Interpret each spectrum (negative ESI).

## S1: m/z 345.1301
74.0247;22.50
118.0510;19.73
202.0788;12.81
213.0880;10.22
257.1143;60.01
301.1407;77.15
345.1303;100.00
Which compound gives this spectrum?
Ion C14H21N2O8-, likely [M-H]- of C14H22N2O8; structure open. Likely class: Carboxylic acids and derivatives. Confidence 0.81.
Fragment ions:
  74.0247 C2H4NO2-
  118.0510 C4H8NO3-
  213.0880 C9H13N2O4-
  257.1143 C11H17N2O5- loss of C3H4O3
  301.1407 C13H21N2O6- loss of CO2
  345.1303 C14H21N2O8- precursor
Possible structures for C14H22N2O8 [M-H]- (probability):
  COC1C(=NCC(=O)O)CC(O)(CO)CC1=NC(C(=O)O)C(C)O (0.22)
  other (0.78)

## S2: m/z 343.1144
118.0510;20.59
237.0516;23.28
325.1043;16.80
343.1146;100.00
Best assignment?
Best ion formula, uncertain: C14H19N2O8-. Confidence 0.52.
Fragment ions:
  118.0510 C4H8NO3-
  237.0516 C10H9N2O5-
  325.1043 C14H17N2O7- loss of H2O
  343.1146 C14H19N2O8- precursor

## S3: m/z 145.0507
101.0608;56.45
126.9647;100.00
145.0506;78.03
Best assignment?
Composition C6H9O4-; not identified further. This scan alone may not settle the call.

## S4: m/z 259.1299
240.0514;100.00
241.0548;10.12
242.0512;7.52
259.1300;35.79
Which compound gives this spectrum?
Composition C11H19N2O5-; not identified further. This scan alone may not settle the call. Much of the strong signal is not assigned to this ion.

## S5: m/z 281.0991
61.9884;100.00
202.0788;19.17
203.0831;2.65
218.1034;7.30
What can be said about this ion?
Best ion formula, uncertain: C9H17N2O8-. Confidence 0.84.

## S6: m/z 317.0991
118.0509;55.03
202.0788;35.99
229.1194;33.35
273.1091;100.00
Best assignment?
Best ion formula, uncertain: C12H17N2O8-. Confidence 0.89.
Fragment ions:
  118.0509 C4H8NO3-
  229.1194 C10H17N2O4- loss of C2O4
  273.1091 C11H17N2O6- loss of CO2

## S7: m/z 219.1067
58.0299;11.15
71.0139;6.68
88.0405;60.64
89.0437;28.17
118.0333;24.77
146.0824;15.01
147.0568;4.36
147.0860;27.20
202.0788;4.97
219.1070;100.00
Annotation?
Ion C9H16NO5-, likely [M-H]- of C9H17NO5; structure open. What was isolated is the M+1 isotope of that ion. Confidence 0.92.

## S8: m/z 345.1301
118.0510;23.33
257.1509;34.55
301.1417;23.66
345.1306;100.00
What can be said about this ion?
Likely Cyclohexane-1,2-diaminetetraacetic acid, O=C(O)CN(CC(=O)O)C1CCCCC1N(CC(=O)O)CC(=O)O (C14H22N2O8, [M-H]-). Confidence 0.70.
Fragment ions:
  118.0510 C4H8NO3-
  257.1509 C12H21N2O4- loss of C2O4
  345.1306 C14H21N2O8- precursor
Possible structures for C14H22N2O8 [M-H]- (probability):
  Cyclohexane-1,2-diaminetetraacetic acid, O=C(O)CN(CC(=O)O)C1CCCCC1N(CC(=O)O)CC(=O)O (0.70)
  other (0.30)

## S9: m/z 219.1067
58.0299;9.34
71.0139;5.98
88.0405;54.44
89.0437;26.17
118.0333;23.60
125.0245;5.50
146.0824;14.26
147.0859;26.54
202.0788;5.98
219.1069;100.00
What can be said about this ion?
Ion C9H16NO5-, likely [M-H]- of C9H17NO5; structure open. What was isolated is the M+1 isotope of that ion. Confidence 0.92.

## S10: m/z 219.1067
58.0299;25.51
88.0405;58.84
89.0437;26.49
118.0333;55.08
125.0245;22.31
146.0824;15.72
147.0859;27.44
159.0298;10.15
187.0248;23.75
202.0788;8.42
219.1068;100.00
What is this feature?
Composition C9H16NO5-; not identified further. What was isolated is the M+1 isotope of that ion.

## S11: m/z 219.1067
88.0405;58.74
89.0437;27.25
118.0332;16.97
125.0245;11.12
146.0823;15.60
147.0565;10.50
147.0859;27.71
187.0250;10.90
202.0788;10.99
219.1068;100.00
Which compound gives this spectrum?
Composition C9H16NO5-; not identified further. What was isolated is the M+1 isotope of that ion.

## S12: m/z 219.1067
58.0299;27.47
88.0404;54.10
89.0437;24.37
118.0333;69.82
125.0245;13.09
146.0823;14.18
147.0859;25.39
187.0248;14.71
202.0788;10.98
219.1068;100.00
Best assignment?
Composition C9H16NO5-; not identified further. What was isolated is the M+1 isotope of that ion.

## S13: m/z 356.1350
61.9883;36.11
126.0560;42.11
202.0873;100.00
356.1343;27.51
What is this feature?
Best ion formula, uncertain: C16H22NO8-. Confidence 0.89.
Fragment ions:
  126.0560 C6H8NO2-
  356.1343 C16H22NO8- precursor

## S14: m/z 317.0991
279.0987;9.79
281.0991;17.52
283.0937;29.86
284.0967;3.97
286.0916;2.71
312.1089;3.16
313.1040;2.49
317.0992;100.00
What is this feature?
Best ion formula, uncertain: C12H17N2O8-. This scan alone may not settle the call.

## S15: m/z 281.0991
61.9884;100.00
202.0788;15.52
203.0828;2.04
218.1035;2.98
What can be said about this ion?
Best ion formula, uncertain: C9H17N2O8-. Confidence 0.84.

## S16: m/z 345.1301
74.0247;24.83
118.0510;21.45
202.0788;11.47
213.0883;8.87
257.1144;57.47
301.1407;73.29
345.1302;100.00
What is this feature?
Ion C14H21N2O8-, likely [M-H]- of C14H22N2O8; structure open. Likely class: Carboxylic acids and derivatives. Confidence 0.81.
Fragment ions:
  74.0247 C2H4NO2-
  118.0510 C4H8NO3-
  213.0883 C9H13N2O4-
  257.1144 C11H17N2O5- loss of C3H4O3
  301.1407 C13H21N2O6- loss of CO2
  345.1302 C14H21N2O8- precursor
Possible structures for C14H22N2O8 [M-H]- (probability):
  COC1C(=NCC(=O)O)CC(O)(CO)CC1=NC(C(=O)O)C(C)O (0.22)
  other (0.78)

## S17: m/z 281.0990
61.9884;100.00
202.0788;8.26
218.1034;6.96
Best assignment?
Best ion formula, uncertain: C9H17N2O8-. Confidence 0.84.

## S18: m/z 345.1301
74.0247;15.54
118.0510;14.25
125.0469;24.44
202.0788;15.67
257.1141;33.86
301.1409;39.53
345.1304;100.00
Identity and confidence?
Ion C14H21N2O8-, likely [M-H]- of C14H22N2O8; structure open. Likely class: Carboxylic acids and derivatives. Confidence 0.80.
Fragment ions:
  74.0247 C2H4NO2-
  118.0510 C4H8NO3-
  257.1141 C11H17N2O5- loss of C3H4O3
  301.1409 C13H21N2O6- loss of CO2
  345.1304 C14H21N2O8- precursor
Possible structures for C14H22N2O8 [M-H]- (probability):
  COC1C(=NCC(=O)O)CC(O)(CO)CC1=NC(C(=O)O)C(C)O (0.22)
  other (0.78)

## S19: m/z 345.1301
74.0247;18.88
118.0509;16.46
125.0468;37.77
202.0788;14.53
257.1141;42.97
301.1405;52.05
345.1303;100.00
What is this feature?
Ion C14H21N2O8-, likely [M-H]- of C14H22N2O8; structure open. Likely class: Carboxylic acids and derivatives. Confidence 0.80.
Fragment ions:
  74.0247 C2H4NO2-
  118.0509 C4H8NO3-
  257.1141 C11H17N2O5- loss of C3H4O3
  301.1405 C13H21N2O6- loss of CO2
  345.1303 C14H21N2O8- precursor
Possible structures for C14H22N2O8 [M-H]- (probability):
  COC1C(=NCC(=O)O)CC(O)(CO)CC1=NC(C(=O)O)C(C)O (0.22)
  other (0.78)

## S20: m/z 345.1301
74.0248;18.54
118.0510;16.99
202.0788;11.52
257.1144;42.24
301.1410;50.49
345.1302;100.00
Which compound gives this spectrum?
Ion C14H21N2O8-, likely [M-H]- of C14H22N2O8; structure open. Likely class: Carboxylic acids and derivatives. Confidence 0.81.
Fragment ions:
  74.0248 C2H4NO2-
  118.0510 C4H8NO3-
  257.1144 C11H17N2O5- loss of C3H4O3
  301.1410 C13H21N2O6- loss of CO2
  345.1302 C14H21N2O8- precursor
Possible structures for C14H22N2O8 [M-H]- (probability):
  COC1C(=NCC(=O)O)CC(O)(CO)CC1=NC(C(=O)O)C(C)O (0.22)
  other (0.78)

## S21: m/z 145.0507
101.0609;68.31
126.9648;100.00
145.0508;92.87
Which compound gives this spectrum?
Composition C6H9O4-; not identified further. This scan alone may not settle the call.

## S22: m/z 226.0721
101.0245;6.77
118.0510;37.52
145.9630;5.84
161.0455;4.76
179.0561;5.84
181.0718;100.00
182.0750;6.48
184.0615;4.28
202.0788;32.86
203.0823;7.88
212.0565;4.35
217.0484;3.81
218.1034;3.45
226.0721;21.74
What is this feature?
Composition C10H12NO5-; not identified further. This scan alone may not settle the call. Much of the strong signal is not assigned to this ion.

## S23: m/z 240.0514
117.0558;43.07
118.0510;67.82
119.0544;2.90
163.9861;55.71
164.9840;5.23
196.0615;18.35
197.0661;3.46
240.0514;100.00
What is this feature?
Composition C10H10NO6-; not identified further. This scan alone may not settle the call.

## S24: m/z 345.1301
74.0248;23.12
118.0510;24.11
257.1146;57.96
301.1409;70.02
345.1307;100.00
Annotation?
Ion C14H21N2O8-, likely [M-H]- of C14H22N2O8; structure open. Likely class: Carboxylic acids and derivatives. Confidence 0.81.
Fragment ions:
  74.0248 C2H4NO2-
  118.0510 C4H8NO3-
  257.1146 C11H17N2O5- loss of C3H4O3
  301.1409 C13H21N2O6- loss of CO2
  345.1307 C14H21N2O8- precursor
Possible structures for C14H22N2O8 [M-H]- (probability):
  COC1C(=NCC(=O)O)CC(O)(CO)CC1=NC(C(=O)O)C(C)O (0.22)
  other (0.78)

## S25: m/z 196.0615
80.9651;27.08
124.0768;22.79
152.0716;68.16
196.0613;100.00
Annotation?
Ion C9H10NO4-, likely [M-H]- of C9H11NO4; structure open. Confidence 0.85.
Fragment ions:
  124.0768 C7H10NO- loss of C2O3
  152.0716 C8H10NO2- loss of CO2
  196.0613 C9H10NO4- precursor

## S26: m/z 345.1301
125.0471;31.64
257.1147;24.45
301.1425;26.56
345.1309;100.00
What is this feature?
Composition C14H21N2O8-; not identified further. This scan alone may not settle the call.

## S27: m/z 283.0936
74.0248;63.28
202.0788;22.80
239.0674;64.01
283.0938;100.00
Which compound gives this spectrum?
Ion C12H15N2O6-, likely [M-H]- of C12H16N2O6; structure open. Likely class: Carboxylic acids and derivatives. Confidence 0.85.
Fragment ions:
  74.0248 C2H4NO2-
  239.0674 C10H11N2O5- loss of C2H4O
  283.0938 C12H15N2O6- precursor

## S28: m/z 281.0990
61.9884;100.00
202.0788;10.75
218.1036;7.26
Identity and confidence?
Best ion formula, uncertain: C9H17N2O8-. Confidence 0.84.

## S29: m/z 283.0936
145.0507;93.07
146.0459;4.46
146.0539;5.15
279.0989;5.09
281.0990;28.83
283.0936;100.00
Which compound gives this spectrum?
Ion C12H15N2O6-, likely [M-H]- of C12H16N2O6; structure open. Confidence 0.72.
Fragment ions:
  145.0507 C6H9O4-
  146.0459 C5H8NO4-
  283.0936 C12H15N2O6- precursor
